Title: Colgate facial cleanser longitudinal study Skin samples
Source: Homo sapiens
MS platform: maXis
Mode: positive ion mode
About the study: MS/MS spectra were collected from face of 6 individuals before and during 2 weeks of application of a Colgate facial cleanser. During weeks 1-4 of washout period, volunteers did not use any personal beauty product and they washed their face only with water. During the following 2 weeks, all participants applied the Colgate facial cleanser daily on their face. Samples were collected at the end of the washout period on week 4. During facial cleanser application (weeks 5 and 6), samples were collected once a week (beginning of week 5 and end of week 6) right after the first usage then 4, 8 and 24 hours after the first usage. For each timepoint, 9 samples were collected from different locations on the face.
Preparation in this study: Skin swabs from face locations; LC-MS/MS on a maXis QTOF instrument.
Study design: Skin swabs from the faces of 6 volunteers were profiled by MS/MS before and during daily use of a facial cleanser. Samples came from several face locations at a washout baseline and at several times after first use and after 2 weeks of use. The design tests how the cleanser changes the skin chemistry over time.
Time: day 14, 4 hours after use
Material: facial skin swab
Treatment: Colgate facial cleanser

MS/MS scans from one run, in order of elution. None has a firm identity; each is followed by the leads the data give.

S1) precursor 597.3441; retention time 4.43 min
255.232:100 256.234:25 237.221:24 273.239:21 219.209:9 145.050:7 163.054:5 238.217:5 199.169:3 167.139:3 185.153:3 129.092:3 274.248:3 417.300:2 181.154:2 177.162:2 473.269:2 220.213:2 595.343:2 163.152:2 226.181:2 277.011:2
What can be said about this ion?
Losses from the precursor: C12H20O10 to 273.239. Ion formula probably C28H53O13+. A better scan would help confirm this. Estimated probability 0.89.
Possible structures for C28H52O13 [M+H]+ (probability): COC(=O)CCCCCCCCCCCCCCOC1OC(CO)C(OC2OC(CO)C(O)C(O)C2O)C(O)C1O, p=11% | CC(CCCCCCCCCCCCCC(=O)O)OC1OC(CO)C(O)C(O)C1OC1OC(CO)C(O)C(O)C1O, p=9% | COC(=O)CCCCCCCCCCCCCCOC1OC(COC2OC(CO)C(O)C(O)C2O)C(O)C(O)C1O, p=8% | O=C(O)CCCCCCCCCCCCCCCOC1OC(CO)C(O)C(O)C1OC1OC(CO)C(O)C(O)C1O, p=5% | CCCCCCCC(O)C(CCCCCC)C(=O)OCC1OC(OC2OC(CO)C(O)C(O)C2O)C(O)C(O)C1O, p=4% | other, p=63%

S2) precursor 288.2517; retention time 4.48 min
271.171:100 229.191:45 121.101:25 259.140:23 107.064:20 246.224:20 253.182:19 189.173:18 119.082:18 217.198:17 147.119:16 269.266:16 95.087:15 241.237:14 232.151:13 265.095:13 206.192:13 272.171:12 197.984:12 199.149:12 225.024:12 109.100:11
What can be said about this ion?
Ion formula probably C16H34NO3+. A better scan would help confirm this. Some main peaks are unassigned, so the spectrum may be mixed.

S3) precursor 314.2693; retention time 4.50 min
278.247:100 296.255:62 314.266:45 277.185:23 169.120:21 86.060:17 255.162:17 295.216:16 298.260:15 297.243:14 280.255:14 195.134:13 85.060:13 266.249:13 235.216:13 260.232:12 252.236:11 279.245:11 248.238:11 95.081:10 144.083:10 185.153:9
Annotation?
Losses from the precursor: NH3 to 297.243, 2 H2O to 278.247. Fragment formulas: 297.243 C18H33O3+, 278.247 C18H32NO+, 266.249 C17H32NO+, 248.238 C17H30N+, 185.153 C11H21O2+, 86.060 C4H8NO+. Composition C18H36NO3+; not identified further.

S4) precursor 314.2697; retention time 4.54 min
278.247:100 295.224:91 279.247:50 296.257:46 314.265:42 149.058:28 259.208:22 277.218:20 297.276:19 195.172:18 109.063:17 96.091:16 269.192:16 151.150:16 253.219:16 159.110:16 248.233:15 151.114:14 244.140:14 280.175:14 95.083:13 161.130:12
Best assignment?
Peaks explained: 296.257 C18H34NO2+, 278.247 C18H32NO+, 109.063 C7H9O+. Ion formula probably C18H36NO3+. Some main peaks are unassigned, so the spectrum may be mixed.

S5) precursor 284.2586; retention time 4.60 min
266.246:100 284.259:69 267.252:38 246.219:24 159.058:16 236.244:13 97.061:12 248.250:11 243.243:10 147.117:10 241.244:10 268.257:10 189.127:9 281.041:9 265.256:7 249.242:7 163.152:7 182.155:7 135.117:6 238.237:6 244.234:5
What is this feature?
Likely formula C17H33NO2 ([M+H]+, ion C17H34NO2+).

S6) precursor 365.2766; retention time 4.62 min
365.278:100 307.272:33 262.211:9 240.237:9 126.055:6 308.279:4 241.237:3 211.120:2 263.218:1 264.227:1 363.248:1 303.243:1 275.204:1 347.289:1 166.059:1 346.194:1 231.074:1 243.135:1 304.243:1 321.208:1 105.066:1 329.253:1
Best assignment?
Lauramidopropyl betaine, CCCCCCCCCCCC(=O)NCCC[N+](C)(C)CC(=O)[O-] or a close isomer (C19H38N2O3, [M+Na]+). A better scan would help confirm this. Estimated probability 0.93.
Possible structures for C19H38N2O3 [M+Na]+ (probability): Lauramidopropyl betaine, CCCCCCCCCCCC(=O)NCCC[N+](C)(C)CC(=O)[O-], p=93% | other, p=7%

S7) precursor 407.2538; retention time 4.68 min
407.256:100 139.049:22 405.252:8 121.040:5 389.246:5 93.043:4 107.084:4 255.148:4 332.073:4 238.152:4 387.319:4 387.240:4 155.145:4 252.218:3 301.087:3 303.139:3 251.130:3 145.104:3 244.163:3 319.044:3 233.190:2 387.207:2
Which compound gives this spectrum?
Losses from the precursor: H2O to 389.246.

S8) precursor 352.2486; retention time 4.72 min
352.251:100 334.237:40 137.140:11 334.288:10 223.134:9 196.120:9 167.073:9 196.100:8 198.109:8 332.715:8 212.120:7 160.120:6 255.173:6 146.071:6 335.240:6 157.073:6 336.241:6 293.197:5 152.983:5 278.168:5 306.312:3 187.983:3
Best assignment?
Losses from the precursor: H2O to 334.237. Ranked ion formulas (unconfirmed): C20H34NO4+ (score 0.66, explains 35%). If right, neutral C20H33NO4, [M+H]+. Under C20H34NO4+: peaks explained: 334.237 C20H32NO3+, 223.134 C13H19O3+.

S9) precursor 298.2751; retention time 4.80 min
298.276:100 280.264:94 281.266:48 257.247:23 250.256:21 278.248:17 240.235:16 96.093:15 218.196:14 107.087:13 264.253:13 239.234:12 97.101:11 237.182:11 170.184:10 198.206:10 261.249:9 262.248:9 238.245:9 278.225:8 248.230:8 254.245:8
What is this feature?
Losses from the precursor: H2O to 280.264. Likely formula C18H35NO2 ([M+H]+, ion C18H36NO2+).

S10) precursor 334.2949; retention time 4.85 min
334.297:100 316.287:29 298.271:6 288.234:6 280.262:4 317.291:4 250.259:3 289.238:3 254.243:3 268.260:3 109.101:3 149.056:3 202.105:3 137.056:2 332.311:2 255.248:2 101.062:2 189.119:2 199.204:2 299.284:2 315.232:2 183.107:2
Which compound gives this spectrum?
Losses from the precursor: C2H7N to 289.238, 3 H2O to 280.262. Peaks explained: 298.271 C18H36NO2+, 289.238 C16H33O4+, 280.262 C18H34NO+, 109.101 C8H13+. Ion formula probably C18H40NO4+.

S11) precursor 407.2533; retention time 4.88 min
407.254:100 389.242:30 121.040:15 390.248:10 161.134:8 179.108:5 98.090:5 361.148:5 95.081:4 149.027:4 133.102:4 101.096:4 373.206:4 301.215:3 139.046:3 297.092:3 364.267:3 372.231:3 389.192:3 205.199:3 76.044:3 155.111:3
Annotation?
Losses from the precursor: H2O to 389.242. Small ions: 133.102 C10H13+. Ranked ion formulas (unconfirmed): C22H35N2O5+ (score 0.66, explains 48%). If right, neutral C22H34N2O5, [M+H]+.

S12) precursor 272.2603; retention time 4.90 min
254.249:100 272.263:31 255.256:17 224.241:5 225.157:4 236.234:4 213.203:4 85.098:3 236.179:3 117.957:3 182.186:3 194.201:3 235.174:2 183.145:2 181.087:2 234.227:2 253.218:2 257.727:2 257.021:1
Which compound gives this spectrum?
Losses from the precursor: H2O to 254.249. Composition C16H34NO2+; not identified further. A better scan would help confirm this. Estimated probability 0.91.

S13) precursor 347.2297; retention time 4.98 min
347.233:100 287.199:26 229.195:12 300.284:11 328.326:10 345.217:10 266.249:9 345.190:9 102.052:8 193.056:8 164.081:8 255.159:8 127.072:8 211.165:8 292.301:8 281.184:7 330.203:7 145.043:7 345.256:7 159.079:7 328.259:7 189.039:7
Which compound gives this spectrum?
Losses from the precursor: NH3 to 330.203. Ion formula probably C20H31N2O3+. A better scan would help confirm this.

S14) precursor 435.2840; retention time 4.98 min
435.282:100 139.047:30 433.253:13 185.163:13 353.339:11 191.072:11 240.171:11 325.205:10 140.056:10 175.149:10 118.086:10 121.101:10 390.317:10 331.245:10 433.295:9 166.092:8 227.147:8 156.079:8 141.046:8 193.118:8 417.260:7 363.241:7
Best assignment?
Small ions: 121.101 C9H13+, 118.086 C5H12NO2+.

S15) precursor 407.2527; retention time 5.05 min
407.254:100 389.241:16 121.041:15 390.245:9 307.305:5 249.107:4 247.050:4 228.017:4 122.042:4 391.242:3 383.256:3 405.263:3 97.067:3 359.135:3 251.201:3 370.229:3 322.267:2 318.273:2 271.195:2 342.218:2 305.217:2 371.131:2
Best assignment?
Losses from the precursor: H2O to 389.241.

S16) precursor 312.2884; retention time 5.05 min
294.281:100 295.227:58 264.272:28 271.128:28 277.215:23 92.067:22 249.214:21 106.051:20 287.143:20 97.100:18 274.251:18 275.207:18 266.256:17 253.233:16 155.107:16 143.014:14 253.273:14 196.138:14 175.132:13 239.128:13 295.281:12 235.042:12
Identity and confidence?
Small ions: 155.107 C9H15O2+, 97.100 C7H13+.

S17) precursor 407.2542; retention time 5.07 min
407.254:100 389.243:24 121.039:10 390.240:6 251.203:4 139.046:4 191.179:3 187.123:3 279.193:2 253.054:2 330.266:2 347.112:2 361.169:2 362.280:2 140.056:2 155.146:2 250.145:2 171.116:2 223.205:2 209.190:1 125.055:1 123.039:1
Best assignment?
Losses from the precursor: H2O to 389.243. Ranked ion formulas (unconfirmed): C22H35N2O5+ (score 0.65, explains 68%). If right, neutral C22H34N2O5, [M+H]+.

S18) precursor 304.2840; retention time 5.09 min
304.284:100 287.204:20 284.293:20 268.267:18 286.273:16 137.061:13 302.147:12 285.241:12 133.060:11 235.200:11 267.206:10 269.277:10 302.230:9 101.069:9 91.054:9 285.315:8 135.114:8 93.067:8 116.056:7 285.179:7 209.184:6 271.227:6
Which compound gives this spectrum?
Losses from the precursor: H2O to 286.273. Assigned ions: 286.273 C17H36NO2+, 91.054 C7H7+. Ion formula probably C17H38NO3+.

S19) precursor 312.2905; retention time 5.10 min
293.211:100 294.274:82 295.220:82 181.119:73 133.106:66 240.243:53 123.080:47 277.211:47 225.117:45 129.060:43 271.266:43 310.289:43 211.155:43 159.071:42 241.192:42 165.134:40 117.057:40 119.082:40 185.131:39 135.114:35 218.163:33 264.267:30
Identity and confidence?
Composition C19H38NO2+; not identified further. A better scan would help confirm this. Some main peaks are unassigned, so the spectrum may be mixed.

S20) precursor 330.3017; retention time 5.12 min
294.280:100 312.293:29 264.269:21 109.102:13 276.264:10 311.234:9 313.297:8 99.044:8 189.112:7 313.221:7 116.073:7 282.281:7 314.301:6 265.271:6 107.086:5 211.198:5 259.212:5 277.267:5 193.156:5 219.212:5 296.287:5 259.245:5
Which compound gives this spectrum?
Losses from the precursor: 2 H2O to 294.280. Main product ions: 294.280 C19H36NO+, 264.269 C18H34N+. Ion formula probably C19H40NO3+. Estimated probability 0.58.

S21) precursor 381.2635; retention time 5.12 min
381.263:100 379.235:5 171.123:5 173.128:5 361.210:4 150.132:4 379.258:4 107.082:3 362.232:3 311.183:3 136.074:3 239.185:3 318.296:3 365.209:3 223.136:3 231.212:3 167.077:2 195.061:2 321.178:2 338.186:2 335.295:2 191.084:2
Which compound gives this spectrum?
Ion formula probably C22H37O5+. A better scan would help confirm this.

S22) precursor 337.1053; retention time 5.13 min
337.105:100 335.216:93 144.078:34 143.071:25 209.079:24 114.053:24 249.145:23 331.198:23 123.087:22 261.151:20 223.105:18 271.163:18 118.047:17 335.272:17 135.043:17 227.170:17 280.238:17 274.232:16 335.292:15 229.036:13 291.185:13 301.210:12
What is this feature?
Ion formula probably C18H18NaO5+. Another ion of the same compound would help confirm this.
